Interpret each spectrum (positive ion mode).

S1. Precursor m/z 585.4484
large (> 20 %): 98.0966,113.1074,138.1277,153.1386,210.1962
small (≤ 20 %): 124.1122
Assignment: Fragments with one fitting formula: 153.1386 C9H17N2+, 138.1277 C9H16N+, 113.1074 C6H13N2+, 98.0966 C6H12N+. No formula scored well. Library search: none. RT = 7.8 min

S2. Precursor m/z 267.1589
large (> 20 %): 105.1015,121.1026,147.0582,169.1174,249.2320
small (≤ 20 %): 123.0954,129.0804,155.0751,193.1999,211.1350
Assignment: Ion formula probably C15H23O4+. Some main peaks are unassigned, so the spectrum may be mixed. RT = 7.7 min

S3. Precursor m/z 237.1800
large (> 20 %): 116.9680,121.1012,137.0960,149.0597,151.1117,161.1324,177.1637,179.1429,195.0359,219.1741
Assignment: No formula scored well. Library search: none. RT = 7.7 min

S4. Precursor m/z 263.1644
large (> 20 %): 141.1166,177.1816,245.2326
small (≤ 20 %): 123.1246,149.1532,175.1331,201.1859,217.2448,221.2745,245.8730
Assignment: Composition C16H23O3+; not identified further. A better scan would help confirm this. Some main peaks are unassigned, so the spectrum may be mixed. RT = 7.7 min

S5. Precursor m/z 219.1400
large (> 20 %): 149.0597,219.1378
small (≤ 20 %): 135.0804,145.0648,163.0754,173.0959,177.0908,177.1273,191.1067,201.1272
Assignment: Ion C14H19O2+, likely [M+H]+ of C14H18O2; structure open. RT = 7.6 min.
Peak formulas, by exact mass: 135.0804 C9H11O+ (C5H8O lost) | 145.0648 C10H9O+ (C4H10O lost) | 149.0597 C9H9O2+ (C5H10 lost) | 163.0754 C10H11O2+ (C4H8 lost) | 173.0959 C12H13O+ (C2H6O lost) | 177.0908 C11H13O2+ (C3H6 lost) | 177.1273 C12H17O+ (C2H2O lost) | 191.1067 C12H15O2+ (C2H4 lost) | 201.1272 C14H17O+ (H2O lost) | 219.1378 C14H19O2+ precursor

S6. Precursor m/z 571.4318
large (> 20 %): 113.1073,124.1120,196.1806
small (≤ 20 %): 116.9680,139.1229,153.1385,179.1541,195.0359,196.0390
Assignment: Fragments with one fitting formula: 153.1385 C9H17N2+, 139.1229 C8H15N2+, 124.1120 C8H14N+, 113.1073 C6H13N2+. No formula scored well. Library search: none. RT = 8.1 min

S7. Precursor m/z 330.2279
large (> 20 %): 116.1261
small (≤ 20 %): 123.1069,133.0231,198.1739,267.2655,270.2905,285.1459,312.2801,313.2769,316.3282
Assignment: Composition C17H32NO5+; not identified further. A better scan would help confirm this. Some main peaks are unassigned, so the spectrum may be mixed. RT = 7.6 min

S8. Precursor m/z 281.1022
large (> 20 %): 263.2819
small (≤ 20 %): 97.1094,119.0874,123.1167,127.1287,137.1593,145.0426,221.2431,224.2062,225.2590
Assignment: Composition C14H17O6+; not identified further. A better scan would help confirm this. Some main peaks are unassigned, so the spectrum may be mixed. RT = 7.7 min

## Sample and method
Sample origin: Homo sapiens
Mass spectrometer: LTQ Orbitrap Velos
Preparation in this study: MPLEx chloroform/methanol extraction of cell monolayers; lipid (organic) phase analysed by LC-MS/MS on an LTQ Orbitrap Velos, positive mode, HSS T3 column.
Time: 24 h
Material: primary human airway epithelial cells
Treatment: icMERS-CoV infection
Method: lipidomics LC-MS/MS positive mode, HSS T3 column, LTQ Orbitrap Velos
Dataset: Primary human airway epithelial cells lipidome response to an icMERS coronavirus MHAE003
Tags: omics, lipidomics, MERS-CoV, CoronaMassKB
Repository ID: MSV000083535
